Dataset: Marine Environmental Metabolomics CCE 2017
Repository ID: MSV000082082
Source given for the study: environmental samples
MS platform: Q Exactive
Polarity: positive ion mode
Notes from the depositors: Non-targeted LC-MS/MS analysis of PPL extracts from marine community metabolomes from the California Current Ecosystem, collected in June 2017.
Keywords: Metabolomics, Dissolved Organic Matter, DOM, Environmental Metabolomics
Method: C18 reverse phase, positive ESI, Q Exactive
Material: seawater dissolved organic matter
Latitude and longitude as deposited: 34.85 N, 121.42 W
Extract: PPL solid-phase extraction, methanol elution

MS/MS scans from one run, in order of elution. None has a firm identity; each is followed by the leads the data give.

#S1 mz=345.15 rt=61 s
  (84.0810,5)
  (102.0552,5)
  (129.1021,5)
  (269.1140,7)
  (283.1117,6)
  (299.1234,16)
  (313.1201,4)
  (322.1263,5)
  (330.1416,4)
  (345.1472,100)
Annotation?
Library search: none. Formula: undetermined. By mass alone: 129.1021 C6H13N2O+, 102.0552 C4H8NO2+, 84.0810 C5H10N+.

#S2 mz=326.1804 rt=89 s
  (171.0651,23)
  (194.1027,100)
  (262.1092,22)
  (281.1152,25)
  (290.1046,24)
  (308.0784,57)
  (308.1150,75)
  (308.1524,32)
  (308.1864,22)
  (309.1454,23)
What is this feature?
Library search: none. Formula: undetermined.

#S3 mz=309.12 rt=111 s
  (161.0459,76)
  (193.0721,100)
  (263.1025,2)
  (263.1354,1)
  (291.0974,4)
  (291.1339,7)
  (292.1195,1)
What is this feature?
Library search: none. Formula: undetermined.

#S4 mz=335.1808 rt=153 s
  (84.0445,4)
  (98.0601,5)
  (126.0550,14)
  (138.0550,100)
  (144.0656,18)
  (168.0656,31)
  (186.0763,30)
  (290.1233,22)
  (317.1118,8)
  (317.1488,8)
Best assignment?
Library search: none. Formula: undetermined. By mass alone: 144.0656 C6H10NO3+, 138.0550 C7H8NO2+, 126.0550 C6H8NO2+, 98.0601 C5H8NO+.

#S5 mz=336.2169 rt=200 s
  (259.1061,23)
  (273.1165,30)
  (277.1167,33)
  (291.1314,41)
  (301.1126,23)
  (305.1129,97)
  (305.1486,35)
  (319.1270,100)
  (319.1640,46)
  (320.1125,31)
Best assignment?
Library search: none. Formula: undetermined.

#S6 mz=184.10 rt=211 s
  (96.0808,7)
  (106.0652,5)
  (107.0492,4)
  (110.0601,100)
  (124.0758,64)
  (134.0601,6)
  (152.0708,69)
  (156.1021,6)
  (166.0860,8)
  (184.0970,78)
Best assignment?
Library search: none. Formula: undetermined.

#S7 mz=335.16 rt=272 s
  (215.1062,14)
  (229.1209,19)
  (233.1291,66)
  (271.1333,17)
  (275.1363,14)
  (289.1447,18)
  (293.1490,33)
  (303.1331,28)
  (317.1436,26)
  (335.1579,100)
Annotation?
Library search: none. Formula: undetermined.

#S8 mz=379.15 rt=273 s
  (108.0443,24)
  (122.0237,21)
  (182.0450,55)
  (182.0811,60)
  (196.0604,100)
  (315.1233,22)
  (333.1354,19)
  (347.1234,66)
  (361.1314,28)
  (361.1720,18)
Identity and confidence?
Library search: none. Formula: undetermined. By mass alone: 108.0443 C6H6NO+.
